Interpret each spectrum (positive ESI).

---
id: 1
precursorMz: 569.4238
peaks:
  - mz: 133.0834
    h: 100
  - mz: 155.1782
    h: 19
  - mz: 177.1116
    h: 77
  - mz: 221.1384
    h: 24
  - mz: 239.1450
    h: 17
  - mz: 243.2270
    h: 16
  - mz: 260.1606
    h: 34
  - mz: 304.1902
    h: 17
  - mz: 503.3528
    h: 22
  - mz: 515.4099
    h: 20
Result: Ion formula probably C29H61O10+. Some main peaks are unassigned, so the spectrum may be mixed. RT = 9.1 min

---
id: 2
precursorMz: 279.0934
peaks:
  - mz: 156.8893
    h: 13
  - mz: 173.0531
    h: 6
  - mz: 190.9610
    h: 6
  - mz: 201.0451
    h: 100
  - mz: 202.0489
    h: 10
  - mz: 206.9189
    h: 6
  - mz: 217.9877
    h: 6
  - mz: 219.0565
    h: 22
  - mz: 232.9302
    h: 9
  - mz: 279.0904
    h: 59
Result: Neutral losses: C6H6 to 201.0451. Tentatively Triphenylphosphine oxide, O=P(c1ccccc1)(c1ccccc1)c1ccccc1 (C18H15OP, [M+H]+). RT = 6.6 min.
Candidates for C18H15OP [M+H]+, with the chance of each: Triphenylphosphine oxide, O=P(c1ccccc1)(c1ccccc1)c1ccccc1 0.58 | something else 0.42

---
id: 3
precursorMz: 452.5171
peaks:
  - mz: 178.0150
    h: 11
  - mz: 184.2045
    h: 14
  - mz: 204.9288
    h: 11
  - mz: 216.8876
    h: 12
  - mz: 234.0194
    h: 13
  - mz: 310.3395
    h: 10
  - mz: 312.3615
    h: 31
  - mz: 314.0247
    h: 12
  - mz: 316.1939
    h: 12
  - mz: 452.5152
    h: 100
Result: Ion formula probably C31H66N+. RT = 12.7 min

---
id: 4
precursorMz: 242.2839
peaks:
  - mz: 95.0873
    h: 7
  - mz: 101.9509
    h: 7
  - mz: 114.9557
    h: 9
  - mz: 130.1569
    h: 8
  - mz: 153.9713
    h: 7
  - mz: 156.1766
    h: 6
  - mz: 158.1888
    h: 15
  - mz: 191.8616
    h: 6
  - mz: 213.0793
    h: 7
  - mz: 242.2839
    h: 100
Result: Ion formula C16H36N+; adduct and structure open. RT = 7.4 min

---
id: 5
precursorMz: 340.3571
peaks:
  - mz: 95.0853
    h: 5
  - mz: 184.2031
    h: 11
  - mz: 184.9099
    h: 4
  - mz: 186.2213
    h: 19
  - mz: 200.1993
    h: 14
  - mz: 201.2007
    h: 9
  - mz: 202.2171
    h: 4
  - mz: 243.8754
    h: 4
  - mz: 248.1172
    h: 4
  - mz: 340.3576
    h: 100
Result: Ion formula probably C22H46NO+. RT = 8.2 min

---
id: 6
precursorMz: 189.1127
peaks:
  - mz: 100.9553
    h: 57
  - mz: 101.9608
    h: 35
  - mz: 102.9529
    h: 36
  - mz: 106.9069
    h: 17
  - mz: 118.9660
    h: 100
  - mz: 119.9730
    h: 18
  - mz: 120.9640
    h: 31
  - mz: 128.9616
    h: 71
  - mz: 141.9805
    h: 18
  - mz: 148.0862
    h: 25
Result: Ion formula probably C10H13N4+. This spectrum alone may not be enough to confirm it. Some main peaks are unassigned, so the spectrum may be mixed. RT = 16.3 min

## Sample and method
Organism or sample type: Mus musculus
Instrument: maXis
Preparation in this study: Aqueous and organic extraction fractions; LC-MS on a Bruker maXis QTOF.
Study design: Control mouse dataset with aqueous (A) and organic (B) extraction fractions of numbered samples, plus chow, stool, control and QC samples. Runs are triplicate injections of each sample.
Extract: aqueous
Study: Mouse dataset
